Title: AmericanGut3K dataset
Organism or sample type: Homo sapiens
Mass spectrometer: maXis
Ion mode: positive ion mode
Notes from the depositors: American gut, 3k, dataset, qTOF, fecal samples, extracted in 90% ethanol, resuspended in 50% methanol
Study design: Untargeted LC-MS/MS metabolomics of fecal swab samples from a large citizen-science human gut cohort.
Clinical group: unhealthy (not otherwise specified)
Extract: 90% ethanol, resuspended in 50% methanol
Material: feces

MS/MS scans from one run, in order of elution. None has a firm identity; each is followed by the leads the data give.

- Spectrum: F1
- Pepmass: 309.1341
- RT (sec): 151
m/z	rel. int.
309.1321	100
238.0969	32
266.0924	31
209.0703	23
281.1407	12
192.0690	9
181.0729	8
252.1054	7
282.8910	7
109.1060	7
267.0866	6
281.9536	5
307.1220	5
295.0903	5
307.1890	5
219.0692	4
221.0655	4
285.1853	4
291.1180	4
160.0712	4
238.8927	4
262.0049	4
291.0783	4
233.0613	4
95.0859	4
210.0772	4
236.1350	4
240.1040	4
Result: Best ion formula, uncertain: C17H17N4O2+. Confidence 0.58.
Peak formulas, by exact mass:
- 95.0859 = C7H11+
- 192.0690 = C13H8N2+•
- 209.0703 = C13H9N2O+ (C4H8N2O lost)
- 210.0772 = C13H10N2O+•
- 238.0969 = C14H12N3O+ (C3H5NO lost)
- 266.0924 = C15H12N3O2+ (C2H5N lost)
- 267.0866 = C14H11N4O2+ (C3H6 lost)
- 281.1407 = C16H17N4O+ (CO lost)
- 309.1321 = C17H17N4O2+ (precursor)

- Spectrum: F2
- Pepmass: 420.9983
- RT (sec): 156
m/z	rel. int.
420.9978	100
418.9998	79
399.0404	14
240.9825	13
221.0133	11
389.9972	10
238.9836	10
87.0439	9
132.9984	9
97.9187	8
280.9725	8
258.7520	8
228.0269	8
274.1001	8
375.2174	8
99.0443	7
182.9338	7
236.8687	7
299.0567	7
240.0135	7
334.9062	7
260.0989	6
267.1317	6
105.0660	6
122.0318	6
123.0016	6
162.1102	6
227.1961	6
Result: Fragments with one fitting formula: 99.0443 C5H7O2+, 87.0439 C4H7O2+.

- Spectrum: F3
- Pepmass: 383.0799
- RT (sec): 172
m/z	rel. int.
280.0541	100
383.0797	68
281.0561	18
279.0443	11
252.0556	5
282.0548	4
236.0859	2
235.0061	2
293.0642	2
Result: Best ion formula, uncertain: C18H17FKN2O4+. This ion alone may not settle the call. Confidence 0.56.
Peak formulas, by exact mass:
- 279.0443 = C17H8FO3+ (CH9KN2O lost)
- 280.0541 = C15H12FKNO+ (C3H5NO3 lost)
- 383.0797 = C18H17FKN2O4+ (precursor)

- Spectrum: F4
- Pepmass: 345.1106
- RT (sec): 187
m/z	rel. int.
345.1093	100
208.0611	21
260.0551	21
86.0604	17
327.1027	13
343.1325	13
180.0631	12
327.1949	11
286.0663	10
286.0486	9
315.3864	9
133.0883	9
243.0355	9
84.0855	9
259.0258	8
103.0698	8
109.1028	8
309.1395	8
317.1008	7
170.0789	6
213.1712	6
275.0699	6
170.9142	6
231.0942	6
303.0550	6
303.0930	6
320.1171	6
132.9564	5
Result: Fragments with one fitting formula: 86.0604 C4H8NO+.

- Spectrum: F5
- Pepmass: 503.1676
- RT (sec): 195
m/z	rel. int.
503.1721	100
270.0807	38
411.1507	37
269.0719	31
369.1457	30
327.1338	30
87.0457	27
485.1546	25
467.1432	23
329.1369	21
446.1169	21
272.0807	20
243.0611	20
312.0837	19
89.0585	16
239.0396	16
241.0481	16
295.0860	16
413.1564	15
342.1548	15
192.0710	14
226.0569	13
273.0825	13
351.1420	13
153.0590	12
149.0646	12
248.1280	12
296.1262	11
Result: Neutral losses: H2O to 485.1546, C6H8O6 to 327.1338. Fragments with one fitting formula: 89.0585 C4H9O2+. Often a marker: 89.0585 (polyethylene glycol unit); isomers are possible.
